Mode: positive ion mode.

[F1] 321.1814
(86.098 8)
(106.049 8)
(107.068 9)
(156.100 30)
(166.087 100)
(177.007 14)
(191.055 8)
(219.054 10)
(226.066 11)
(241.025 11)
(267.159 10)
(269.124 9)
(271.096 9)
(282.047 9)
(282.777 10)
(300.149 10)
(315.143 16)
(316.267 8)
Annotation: Best ion formula, uncertain: C17H25N2O4+. This scan alone may not settle the call. Observed at 3.5 min.

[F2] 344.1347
(105.035 9)
(107.049 7) C7H7O+
(119.050 9) C8H7O+
(121.031 12)
(133.075 10)
(144.958 8)
(147.044 100) C9H7O2+
(148.047 15)
(149.053 10)
(165.055 68) C9H9O3+
(166.048 10) C8H8NO3+
(181.041 11)
(186.121 9)
(241.042 8)
(243.079 9)
(266.037 10)
(287.982 8)
(327.198 15)
Annotation: Likely formula C15H18O8 ([M+NH4]+, ion C15H22NO8+). Observed at 1.5 min.

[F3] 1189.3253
(287.054 100) C15H11O6+
(288.059 15)
(449.110 37)
(450.110 8)
(595.167 53)
(596.169 22)
(597.168 3)
Annotation: Best ion formula, uncertain: C54H61O30+. Class: Flavonoids. Observed at 2.4 min.

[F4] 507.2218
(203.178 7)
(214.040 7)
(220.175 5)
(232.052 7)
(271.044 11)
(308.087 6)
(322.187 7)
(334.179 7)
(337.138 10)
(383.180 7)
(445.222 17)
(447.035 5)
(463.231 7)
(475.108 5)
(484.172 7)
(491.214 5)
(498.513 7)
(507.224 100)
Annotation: Mass differences fit CO2 to 463.231. No formula scored well. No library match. Observed at 4.1 min.

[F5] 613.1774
(121.027 46) C7H5O2+
(163.038 23) C9H7O3+
(207.032 20)
(303.051 25) C15H11O7+
(339.058 21) C11H15O12+
(441.099 29) C19H21O12+
(457.113 70) C16H25O15+
(475.125 92)
(493.132 22) C23H25O12+
(499.124 25)
(511.117 20) C26H23O11+
(541.139 37)
(559.137 34)
(560.144 30)
(577.156 100) C27H29O14+ (2 H2O lost)
(578.154 27)
(595.172 45)
(613.174 33) precursor
Annotation: Best ion formula, uncertain: C27H33O16+. Observed at 1.6 min.
Chance of each structure for C27H32O16 [M+H]+: O=C(CC(=O)c1c(O)c(C2OC(CO)C(O)C(O)C2O)c(O)c(C2OC(CO)C(O)C(O)C2O)c1O)c1ccc(O)cc1 (0.32) | not listed (0.68)

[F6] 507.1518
(95.045 6)
(137.138 6)
(145.031 9)
(146.033 7)
(177.056 29) C10H9O3+
(181.010 6)
(184.057 8)
(213.057 6)
(223.167 15)
(256.082 6)
(284.067 9)
(286.829 8)
(303.081 6)
(330.072 14)
(345.096 100) C18H17O7+
(346.099 19)
(439.689 6)
(507.152 24) precursor
Annotation: Likely formula C24H26O12 ([M+H]+, ion C24H27O12+). Observed at 3.5 min.

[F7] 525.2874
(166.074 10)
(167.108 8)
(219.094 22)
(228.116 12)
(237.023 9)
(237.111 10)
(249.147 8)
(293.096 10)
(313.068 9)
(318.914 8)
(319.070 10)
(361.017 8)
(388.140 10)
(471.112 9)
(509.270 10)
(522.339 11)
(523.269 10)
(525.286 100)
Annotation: Best ion formula, uncertain: C22H46NaO12+. This ion alone may not settle the call. Observed at 2.3 min.

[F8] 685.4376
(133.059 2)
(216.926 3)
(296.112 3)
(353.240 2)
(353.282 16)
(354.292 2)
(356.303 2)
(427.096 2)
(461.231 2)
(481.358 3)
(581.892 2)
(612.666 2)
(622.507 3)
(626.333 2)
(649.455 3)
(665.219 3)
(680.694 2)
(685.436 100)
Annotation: Mass differences fit HCl to 649.455. No formula scored well. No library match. Observed at 11.1 min.

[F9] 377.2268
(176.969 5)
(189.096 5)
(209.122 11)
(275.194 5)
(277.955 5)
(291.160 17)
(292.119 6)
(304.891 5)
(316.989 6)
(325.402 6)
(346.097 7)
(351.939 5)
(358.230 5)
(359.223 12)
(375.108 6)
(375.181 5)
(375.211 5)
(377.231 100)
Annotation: Best ion formula, uncertain: C20H34NaO5+. This scan alone may not settle the call. Observed at 8.0 min.

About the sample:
Source: Citrus sinensis
Mass spectrometer: maXis 4G
Extract: ethanol (100%)
Material: leaf
Study: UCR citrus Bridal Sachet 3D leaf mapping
